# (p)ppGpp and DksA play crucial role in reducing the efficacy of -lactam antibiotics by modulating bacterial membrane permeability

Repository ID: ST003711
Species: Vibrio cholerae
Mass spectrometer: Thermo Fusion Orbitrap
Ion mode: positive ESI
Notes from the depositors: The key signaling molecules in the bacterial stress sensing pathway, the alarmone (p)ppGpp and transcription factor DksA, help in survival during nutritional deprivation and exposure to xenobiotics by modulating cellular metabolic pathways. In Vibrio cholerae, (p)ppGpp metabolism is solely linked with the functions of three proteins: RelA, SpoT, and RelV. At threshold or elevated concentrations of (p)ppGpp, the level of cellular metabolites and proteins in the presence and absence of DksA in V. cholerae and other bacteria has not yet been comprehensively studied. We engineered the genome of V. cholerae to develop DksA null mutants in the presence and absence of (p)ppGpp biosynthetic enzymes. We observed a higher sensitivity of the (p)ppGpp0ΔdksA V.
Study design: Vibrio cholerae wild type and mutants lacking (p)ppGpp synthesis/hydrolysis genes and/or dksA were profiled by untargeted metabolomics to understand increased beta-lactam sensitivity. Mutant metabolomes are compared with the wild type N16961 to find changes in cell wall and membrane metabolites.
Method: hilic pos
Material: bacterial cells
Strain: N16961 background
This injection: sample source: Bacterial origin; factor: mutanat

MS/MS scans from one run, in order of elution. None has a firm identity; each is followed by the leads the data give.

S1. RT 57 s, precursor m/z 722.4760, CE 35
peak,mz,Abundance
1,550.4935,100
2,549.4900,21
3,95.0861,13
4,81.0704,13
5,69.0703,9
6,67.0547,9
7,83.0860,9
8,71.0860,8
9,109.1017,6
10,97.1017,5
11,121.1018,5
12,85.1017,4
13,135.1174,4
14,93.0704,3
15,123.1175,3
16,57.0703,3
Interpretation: Not annotated. The spectrum may be mixed.

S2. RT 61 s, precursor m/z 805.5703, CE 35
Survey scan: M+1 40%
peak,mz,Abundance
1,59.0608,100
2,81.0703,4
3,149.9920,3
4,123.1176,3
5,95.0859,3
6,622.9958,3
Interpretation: Tentative composition C42H82N2O10P+.
Annotated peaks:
  m/z 59.0608 C2H7N2+
  m/z 81.0703 C6H9+

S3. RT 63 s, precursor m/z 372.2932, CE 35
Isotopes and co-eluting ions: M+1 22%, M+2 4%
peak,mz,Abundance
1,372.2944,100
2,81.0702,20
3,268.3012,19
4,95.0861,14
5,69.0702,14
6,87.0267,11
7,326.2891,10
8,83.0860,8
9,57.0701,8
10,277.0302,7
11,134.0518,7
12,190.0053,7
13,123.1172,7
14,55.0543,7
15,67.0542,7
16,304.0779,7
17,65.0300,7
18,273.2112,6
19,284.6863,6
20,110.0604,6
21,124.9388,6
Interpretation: Tentative composition C21H42NO2S+. This spectrum alone may not be enough to confirm it.
Annotated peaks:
  m/z 55.0543 C4H7+
  m/z 57.0701 C4H9+
  m/z 67.0542 C5H7+
  m/z 69.0702 C5H9+
  m/z 81.0702 C6H9+
  m/z 83.0860 C6H11+
  m/z 87.0267 C4H7S+
  m/z 95.0861 C7H11+
  m/z 110.0604 C6H8NO+
  m/z 123.1172 C9H15+
  m/z 268.3012 C18H38N+
  m/z 326.2891 C20H40NS+ (loss of CH2O2)
  m/z 372.2944 precursor
Structure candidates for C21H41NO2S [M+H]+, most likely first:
  0.14 CCCCCCCCCCCCCCCCCC1NC(C(=O)O)CS1 (in silico)
  0.86 not listed

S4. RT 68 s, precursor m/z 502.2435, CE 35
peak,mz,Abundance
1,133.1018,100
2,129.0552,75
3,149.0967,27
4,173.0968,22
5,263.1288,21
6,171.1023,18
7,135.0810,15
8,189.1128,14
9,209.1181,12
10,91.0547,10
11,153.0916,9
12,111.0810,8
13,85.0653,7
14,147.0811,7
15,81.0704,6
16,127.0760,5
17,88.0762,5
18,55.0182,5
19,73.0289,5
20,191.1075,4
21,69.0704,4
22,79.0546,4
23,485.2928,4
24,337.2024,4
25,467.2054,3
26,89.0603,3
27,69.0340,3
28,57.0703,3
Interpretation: Tentative composition C27H36NO8+. The spectrum may be mixed.
Annotated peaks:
  m/z 55.0182 C3H3O+
  m/z 73.0289 C3H5O2+
  m/z 81.0704 C6H9+
  m/z 85.0653 C5H9O+
  m/z 91.0547 C7H7+
  m/z 111.0810 C7H11O+
  m/z 127.0760 C7H11O2+
  m/z 129.0552 C6H9O3+
  m/z 133.1018 C10H13+
  m/z 135.0810 C9H11O+
  m/z 147.0811 C10H11O+
  m/z 149.0967 C10H13O+
  m/z 153.0916 C9H13O2+
  m/z 171.1023 C9H15O3+
  m/z 173.0968 C12H13O+
  m/z 189.1128 C9H17O4+
  m/z 191.1075 C12H15O2+
  m/z 209.1181 C12H17O3+
  m/z 263.1288 C15H19O4+
Structure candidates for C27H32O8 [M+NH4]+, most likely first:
  0.32 C=CC(=O)OCC(O)COc1ccc(C(C)(C)c2ccc(OCC(O)COC(=O)C=C)cc2)cc1
  0.68 not listed

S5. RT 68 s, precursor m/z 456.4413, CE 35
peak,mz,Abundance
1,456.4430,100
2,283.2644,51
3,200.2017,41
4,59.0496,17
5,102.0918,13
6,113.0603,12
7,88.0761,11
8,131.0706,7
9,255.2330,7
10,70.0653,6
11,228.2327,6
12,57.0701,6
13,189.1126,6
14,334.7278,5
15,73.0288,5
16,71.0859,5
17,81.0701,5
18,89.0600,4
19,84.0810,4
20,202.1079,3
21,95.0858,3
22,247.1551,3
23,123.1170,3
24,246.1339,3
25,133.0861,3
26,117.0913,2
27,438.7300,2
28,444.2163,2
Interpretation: Tentative composition C28H58NO3+. The spectrum may be mixed.
Annotated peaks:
  m/z 57.0701 C4H9+
  m/z 59.0496 C3H7O+
  m/z 70.0653 C4H8N+
  m/z 71.0859 C5H11+
  m/z 73.0288 C3H5O2+
  m/z 81.0701 C6H9+
  m/z 84.0810 C5H10N+
  m/z 88.0761 C4H10NO+
  m/z 95.0858 C7H11+
  m/z 102.0918 C5H12NO+
  m/z 113.0603 C6H9O2+
  m/z 117.0913 C6H13O2+
  m/z 123.1170 C9H15+
  m/z 131.0706 C6H11O3+
  m/z 200.2017 C12H26NO+
  m/z 228.2327 C14H30NO+
  m/z 255.2330 C16H31O2+
  m/z 283.2644 C18H35O2+
  m/z 456.4430 precursor

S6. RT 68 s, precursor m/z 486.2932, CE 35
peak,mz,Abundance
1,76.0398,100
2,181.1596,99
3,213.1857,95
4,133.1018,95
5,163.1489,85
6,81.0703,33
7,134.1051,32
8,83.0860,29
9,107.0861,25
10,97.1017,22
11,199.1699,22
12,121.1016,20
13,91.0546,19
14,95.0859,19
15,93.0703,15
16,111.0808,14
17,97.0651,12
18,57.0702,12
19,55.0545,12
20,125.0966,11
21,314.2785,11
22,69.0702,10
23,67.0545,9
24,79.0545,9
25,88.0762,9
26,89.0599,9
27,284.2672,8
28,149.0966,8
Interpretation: Tentative composition C29H41O6+. The selected precursor is its M+1 isotope peak. The spectrum may be mixed.

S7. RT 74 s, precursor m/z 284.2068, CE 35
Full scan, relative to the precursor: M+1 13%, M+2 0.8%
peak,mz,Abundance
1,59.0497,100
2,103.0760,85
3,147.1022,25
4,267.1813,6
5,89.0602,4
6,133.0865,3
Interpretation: Likely 2,5,8,11,14,17-Hexaoxaoctadecane, COCCOCCOCCOCCOCCOC (C12H26O6, [M+NH4]+).
Annotated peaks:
  m/z 59.0497 C3H7O+
  m/z 103.0760 C5H11O2+ (*CCOCCOC)
  m/z 147.1022 C7H15O3+ (*CCOCCOCCOC)
  m/z 267.1813 C12H27O6+ (loss of NH3)
Structure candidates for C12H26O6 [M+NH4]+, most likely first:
  0.86 2,5,8,11,14,17-Hexaoxaoctadecane, COCCOCCOCCOCCOCCOC
  0.14 not listed

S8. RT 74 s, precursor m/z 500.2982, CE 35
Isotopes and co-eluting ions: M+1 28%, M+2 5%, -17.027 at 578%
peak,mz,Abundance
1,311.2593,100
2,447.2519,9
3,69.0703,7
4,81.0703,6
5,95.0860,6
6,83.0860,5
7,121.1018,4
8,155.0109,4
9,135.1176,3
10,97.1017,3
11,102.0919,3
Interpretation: C22H47NO9P+; most likely C22H43O9P as [M+NH4]+. No structure assigned.
Annotated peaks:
  m/z 69.0703 C5H9+
  m/z 81.0703 C6H9+
  m/z 83.0860 C6H11+
  m/z 95.0860 C7H11+
  m/z 311.2593 C19H35O3+
  m/z 447.2519 C22H40O7P+ (loss of 2 H2O + NH3)

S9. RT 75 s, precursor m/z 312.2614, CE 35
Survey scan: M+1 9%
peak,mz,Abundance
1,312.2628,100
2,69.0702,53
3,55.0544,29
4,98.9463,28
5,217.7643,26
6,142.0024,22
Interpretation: C19H35O3+; most likely C19H36O4 as [M+H-H2O]+. No structure assigned. Class: Fatty Acyls. The selected precursor is its M+1 isotope peak.

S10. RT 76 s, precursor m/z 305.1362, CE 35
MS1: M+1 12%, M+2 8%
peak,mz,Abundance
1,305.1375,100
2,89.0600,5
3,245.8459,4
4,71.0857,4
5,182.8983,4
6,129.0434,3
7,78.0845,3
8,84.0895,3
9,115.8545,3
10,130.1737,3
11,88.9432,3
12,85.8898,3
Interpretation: Ion formula C12H26KO6+; adduct and structure open. Another ion of the same compound would help confirm this.

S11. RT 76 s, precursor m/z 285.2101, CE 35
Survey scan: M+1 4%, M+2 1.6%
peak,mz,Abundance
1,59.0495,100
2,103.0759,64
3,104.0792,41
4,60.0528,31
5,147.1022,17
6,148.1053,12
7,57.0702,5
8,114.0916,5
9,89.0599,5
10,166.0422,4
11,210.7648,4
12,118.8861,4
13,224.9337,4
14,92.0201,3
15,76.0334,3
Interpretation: Likely 2,5,8,11,14,17-Hexaoxaoctadecane, COCCOCCOCCOCCOCCOC (C12H26O6, [M+NH4]+). The selected precursor is its M+1 isotope peak.

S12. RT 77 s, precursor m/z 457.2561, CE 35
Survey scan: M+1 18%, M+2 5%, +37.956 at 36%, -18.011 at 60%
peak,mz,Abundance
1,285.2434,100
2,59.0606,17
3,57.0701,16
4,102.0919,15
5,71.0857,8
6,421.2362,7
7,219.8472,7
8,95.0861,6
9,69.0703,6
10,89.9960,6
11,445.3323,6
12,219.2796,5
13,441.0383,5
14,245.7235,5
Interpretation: Tentatively the lipid LPG 14:0 (C20H41O9P, [M+H]+).
Annotated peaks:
  m/z 57.0701 C4H9+
  m/z 69.0703 C5H9+
  m/z 71.0857 C5H11+
  m/z 95.0861 C7H11+
  m/z 285.2434 C17H33O3+
  m/z 421.2362 C20H38O7P+ (loss of 2 H2O)

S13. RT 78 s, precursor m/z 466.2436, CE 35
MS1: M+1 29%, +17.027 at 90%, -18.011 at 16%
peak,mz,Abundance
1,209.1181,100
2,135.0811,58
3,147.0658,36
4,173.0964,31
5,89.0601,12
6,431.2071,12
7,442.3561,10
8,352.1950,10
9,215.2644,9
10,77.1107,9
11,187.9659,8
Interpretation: Losses from the precursor: H2O + NH3 to 431.2071. Tentative formulas, best first: C24H36NO8+, score 0.82. Under C24H36NO8+: assigned ions: 431.2071 C24H31O7+, 209.1181 C12H17O3+, 173.0964 C12H13O+, 147.0658 C6H11O4+, 135.0811 C9H11O+, 89.0601 C4H9O2+.

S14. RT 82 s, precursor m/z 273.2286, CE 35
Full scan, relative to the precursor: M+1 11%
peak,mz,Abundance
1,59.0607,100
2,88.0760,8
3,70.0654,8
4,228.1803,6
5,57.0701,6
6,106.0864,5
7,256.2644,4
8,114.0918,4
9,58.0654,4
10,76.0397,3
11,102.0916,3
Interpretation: Tentative formulas, best first: C13H29N4O2+, score 0.86. The first would be C13H28N4O2 as [M+H]+. Under C13H29N4O2+: fragments: 106.0864 C4H12NO2+, 88.0760 C4H10NO+, 70.0654 C4H8N+, 59.0607 C2H7N2+, 57.0701 C4H9+.

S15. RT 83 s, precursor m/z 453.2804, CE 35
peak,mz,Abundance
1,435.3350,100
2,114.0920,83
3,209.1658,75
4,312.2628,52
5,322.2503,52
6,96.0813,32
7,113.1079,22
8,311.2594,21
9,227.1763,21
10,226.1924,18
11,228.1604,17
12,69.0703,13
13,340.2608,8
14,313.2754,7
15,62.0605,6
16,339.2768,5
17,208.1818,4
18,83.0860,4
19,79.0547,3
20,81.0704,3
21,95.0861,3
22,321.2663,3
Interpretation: Tentative composition C21H43NO7P+. The selected precursor is its M+1 isotope peak. The spectrum may be mixed.

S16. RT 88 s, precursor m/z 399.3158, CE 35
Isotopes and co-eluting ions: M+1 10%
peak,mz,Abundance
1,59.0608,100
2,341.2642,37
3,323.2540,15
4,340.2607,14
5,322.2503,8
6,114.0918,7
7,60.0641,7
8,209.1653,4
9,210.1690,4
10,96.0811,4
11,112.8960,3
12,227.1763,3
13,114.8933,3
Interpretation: No annotation.

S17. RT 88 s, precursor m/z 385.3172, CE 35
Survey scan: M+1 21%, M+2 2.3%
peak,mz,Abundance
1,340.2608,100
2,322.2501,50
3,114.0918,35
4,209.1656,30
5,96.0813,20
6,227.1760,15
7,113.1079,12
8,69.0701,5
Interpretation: Losses from the precursor: C2H7N to 340.2608. Tentative formulas, best first: C20H41N4O3+, score 0.86. The first would be C20H40N4O3 as [M+H]+. Under C20H41N4O3+: main product ions: 340.2608 C18H34N3O3+, 322.2501 C18H32N3O2+, 227.1760 C12H23N2O2+, 209.1656 C12H21N2O+, 114.0918 C6H12NO+, 113.1079 C6H13N2+, 96.0813 C6H10N+, 69.0701 C5H9+.

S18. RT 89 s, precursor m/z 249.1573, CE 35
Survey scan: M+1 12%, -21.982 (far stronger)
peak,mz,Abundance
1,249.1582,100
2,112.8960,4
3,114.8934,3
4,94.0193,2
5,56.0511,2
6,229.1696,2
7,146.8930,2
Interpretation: Ion formula C12H22N2NaO2+; adduct and structure open. Another ion of the same compound would help confirm this.

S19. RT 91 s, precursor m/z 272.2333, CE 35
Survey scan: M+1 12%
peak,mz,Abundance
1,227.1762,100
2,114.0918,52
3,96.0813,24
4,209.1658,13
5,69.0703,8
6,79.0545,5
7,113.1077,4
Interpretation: Losses from the precursor: C2H7N to 227.1762. Tentative formulas, best first: C14H30N3O2+, score 0.90. The first would be C14H29N3O2 as [M+H]+. Under C14H30N3O2+: assigned ions: 227.1762 C12H23N2O2+, 209.1658 C12H21N2O+, 114.0918 C6H12NO+, 113.1077 C6H13N2+, 96.0813 C6H10N+, 79.0545 C6H7+, 69.0703 C5H9+.
